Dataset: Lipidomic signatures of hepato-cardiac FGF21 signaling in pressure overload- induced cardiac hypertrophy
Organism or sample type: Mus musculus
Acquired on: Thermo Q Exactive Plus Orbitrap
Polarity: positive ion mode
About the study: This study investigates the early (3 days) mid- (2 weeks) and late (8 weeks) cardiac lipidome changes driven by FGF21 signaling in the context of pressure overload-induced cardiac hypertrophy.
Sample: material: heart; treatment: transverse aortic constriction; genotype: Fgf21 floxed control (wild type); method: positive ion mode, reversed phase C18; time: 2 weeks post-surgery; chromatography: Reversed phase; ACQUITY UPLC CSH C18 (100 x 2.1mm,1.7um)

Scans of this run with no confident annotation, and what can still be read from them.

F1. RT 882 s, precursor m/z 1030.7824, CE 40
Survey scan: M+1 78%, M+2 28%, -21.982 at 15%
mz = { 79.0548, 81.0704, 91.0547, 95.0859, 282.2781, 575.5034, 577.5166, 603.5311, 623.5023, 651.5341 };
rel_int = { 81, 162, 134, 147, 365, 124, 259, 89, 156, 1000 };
ion = ["C6H7+", "C6H9+", "C7H7+", "C7H11+", "", "C37H67O4+", "", "", "", ""]
Call: Tentative composition C61H109NO9P+. Estimated probability 0.78.

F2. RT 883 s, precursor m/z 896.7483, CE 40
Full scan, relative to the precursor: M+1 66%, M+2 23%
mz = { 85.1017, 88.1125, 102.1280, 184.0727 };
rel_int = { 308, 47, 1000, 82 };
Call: By mass alone: 102.1280 C6H16N+, 85.1017 C6H13+. No confident formula. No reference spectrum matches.

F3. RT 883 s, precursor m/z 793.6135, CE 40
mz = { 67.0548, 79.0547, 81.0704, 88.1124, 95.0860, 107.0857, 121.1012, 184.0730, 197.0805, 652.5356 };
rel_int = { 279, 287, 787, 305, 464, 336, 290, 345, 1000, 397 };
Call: By mass alone: 121.1012 C9H13+, 107.0857 C8H11+, 95.0860 C7H11+, 88.1124 C5H14N+, 81.0704 C6H9+, 79.0547 C6H7+, 67.0548 C5H7+. No confident formula. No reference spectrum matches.

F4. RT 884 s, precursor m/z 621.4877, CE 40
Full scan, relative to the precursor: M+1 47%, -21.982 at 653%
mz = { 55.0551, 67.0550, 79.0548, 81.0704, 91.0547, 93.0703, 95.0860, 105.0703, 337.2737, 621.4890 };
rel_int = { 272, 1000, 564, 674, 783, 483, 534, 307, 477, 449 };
ion = ["C4H7+", "C5H7+", "C6H7+", "C6H9+", "C7H7+", "C7H9+", "C7H11+", "C8H9+", "C21H37O3+", "C41H65O4+ (precursor)"]
Call: Tentative composition C41H65O4+.

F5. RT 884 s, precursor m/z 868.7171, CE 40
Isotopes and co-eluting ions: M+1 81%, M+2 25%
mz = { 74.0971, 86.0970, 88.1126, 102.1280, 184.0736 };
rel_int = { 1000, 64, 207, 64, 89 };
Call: By mass alone: 102.1280 C6H16N+, 88.1126 C5H14N+, 86.0970 C5H12N+, 74.0971 C4H12N+. No confident formula. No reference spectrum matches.

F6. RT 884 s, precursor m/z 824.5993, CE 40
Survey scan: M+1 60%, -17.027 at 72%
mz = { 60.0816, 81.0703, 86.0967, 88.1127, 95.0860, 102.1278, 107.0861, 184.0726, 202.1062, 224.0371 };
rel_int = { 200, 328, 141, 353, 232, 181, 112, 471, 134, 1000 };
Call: By mass alone: 107.0861 C8H11+, 102.1278 C6H16N+, 95.0860 C7H11+, 88.1127 C5H14N+, 86.0967 C5H12N+, 81.0703 C6H9+, 60.0816 C3H10N+. No confident formula. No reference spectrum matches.

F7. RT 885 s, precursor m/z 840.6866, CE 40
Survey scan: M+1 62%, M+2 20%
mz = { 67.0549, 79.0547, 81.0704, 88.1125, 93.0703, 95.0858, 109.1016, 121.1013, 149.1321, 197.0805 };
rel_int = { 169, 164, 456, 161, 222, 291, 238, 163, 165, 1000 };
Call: By mass alone: 149.1321 C11H17+, 121.1013 C9H13+, 109.1016 C8H13+, 95.0858 C7H11+, 93.0703 C7H9+, 88.1125 C5H14N+, 81.0704 C6H9+, 79.0547 C6H7+, 67.0549 C5H7+. No confident formula. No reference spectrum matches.

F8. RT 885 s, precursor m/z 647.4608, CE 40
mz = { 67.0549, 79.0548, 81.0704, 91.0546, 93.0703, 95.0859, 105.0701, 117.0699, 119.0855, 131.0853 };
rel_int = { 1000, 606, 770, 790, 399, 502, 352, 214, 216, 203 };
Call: By mass alone: 131.0853 C10H11+, 119.0855 C9H11+, 117.0699 C9H9+, 105.0701 C8H9+, 95.0859 C7H11+, 93.0703 C7H9+, 91.0546 C7H7+, 81.0704 C6H9+, 79.0548 C6H7+, 67.0549 C5H7+. Tentative formulas, best first: C35H68O8P+, score 0.22; C37H63N2O7+, score 0.09. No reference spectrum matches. The spectrum may be mixed.

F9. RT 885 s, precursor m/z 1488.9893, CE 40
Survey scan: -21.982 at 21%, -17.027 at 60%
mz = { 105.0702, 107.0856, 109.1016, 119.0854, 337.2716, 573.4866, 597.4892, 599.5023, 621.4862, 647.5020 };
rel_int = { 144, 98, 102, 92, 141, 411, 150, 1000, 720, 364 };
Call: Tentative composition C83H144NO17P2+. Some main peaks are unassigned, so the spectrum may be mixed.

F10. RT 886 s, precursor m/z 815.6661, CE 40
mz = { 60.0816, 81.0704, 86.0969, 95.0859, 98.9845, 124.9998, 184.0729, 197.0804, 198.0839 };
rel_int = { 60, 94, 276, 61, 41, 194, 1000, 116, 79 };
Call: By mass alone: 95.0859 C7H11+, 86.0969 C5H12N+, 81.0704 C6H9+, 60.0816 C3H10N+. No confident formula. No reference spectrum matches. The spectrum may be mixed.

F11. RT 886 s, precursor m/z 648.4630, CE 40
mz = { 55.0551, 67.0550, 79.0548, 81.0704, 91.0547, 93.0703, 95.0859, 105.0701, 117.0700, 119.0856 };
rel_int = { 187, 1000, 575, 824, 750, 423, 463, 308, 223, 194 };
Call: By mass alone: 119.0856 C9H11+, 117.0700 C9H9+, 105.0701 C8H9+, 95.0859 C7H11+, 93.0703 C7H9+, 91.0547 C7H7+, 81.0704 C6H9+, 79.0548 C6H7+, 67.0550 C5H7+, 55.0551 C4H7+. Tentative formulas, best first: C41H62NO5+, score 0.24; C34H66NO10+, score 0.11; C34H67NO8P+, score 0.10. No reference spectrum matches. The spectrum may be mixed.

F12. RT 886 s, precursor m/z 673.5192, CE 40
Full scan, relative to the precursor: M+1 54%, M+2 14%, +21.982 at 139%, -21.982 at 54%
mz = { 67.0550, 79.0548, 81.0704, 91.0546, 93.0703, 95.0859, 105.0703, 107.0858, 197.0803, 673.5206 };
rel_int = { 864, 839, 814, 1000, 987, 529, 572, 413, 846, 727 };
ion = ["C5H7+", "C6H7+", "C6H9+", "C7H7+", "C7H9+", "C7H11+", "C8H9+", "C8H11+", "C10H13O4+", "C45H69O4+ (precursor)"]
Call: Tentative composition C45H69O4+.

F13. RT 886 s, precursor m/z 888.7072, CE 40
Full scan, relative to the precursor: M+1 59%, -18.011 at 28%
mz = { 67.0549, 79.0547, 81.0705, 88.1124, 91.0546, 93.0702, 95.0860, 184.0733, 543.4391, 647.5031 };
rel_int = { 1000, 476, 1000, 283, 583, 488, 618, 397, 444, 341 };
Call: By mass alone: 95.0860 C7H11+, 93.0702 C7H9+, 91.0546 C7H7+, 88.1124 C5H14N+, 81.0705 C6H9+, 79.0547 C6H7+, 67.0549 C5H7+. No confident formula. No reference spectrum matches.

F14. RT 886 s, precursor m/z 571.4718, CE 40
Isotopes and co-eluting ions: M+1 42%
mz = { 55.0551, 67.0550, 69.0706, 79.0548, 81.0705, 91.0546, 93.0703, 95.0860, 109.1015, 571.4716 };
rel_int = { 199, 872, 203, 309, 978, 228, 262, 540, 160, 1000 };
ion = ["C4H7+", "C5H7+", "C5H9+", "C6H7+", "C6H9+", "C7H7+", "C7H9+", "C7H11+", "C8H13+", "C37H63O4+ (precursor)"]
Call: Tentative composition C37H63O4+. Estimated probability 0.73.

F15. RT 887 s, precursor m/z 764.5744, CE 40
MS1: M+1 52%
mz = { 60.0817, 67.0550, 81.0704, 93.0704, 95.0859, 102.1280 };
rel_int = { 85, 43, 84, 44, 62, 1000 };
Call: By mass alone: 102.1280 C6H16N+, 95.0859 C7H11+, 81.0704 C6H9+, 60.0817 C3H10N+. No confident formula. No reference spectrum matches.
